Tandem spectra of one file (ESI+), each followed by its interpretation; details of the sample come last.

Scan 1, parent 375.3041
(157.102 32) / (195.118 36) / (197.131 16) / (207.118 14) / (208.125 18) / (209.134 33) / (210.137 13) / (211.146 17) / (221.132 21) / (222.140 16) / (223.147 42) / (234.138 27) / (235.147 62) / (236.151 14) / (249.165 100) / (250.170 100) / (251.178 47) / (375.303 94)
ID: Tentative composition C28H39+. This ion alone may not settle the call. Estimated probability 0.77. Retention time: 8.0 min.
Fragment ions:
- 375.303 C28H39+ precursor
- 249.165 C19H21+
- 235.147 C18H19+
- 223.147 C17H19+
- 222.140 C17H18+•
- 221.132 C17H17+
- 208.125 C16H16+•
- 197.131 C15H17+
- 195.118 C15H15+
- 157.102 C12H13+

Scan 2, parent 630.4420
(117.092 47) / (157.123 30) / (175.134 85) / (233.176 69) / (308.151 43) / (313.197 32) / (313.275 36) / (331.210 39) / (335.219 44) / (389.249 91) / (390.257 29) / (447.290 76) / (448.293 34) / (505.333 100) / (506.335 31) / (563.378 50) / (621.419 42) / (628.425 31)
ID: Fragments with one fitting formula: 157.123 C9H17O2+, 117.092 C6H13O2+. No formula scored well. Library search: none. Retention time: 7.8 min.

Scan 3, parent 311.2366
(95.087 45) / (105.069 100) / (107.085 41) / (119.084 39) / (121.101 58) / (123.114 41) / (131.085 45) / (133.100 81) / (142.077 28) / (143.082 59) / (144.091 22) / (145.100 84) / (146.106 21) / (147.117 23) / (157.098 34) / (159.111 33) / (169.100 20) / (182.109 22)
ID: Tentative composition C22H31O+. Retention time: 7.9 min.

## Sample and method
Organism or sample type: Atta texana
Mass spectrometer: maXis
Study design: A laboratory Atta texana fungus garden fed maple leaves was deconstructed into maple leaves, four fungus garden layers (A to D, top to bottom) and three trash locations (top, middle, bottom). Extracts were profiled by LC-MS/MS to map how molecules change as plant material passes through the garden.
Material: fungus garden
Setting: fungus garden layer A
Method: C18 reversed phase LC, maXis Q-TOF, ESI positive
Extract: dichloromethane-methanol (2:1)
Project: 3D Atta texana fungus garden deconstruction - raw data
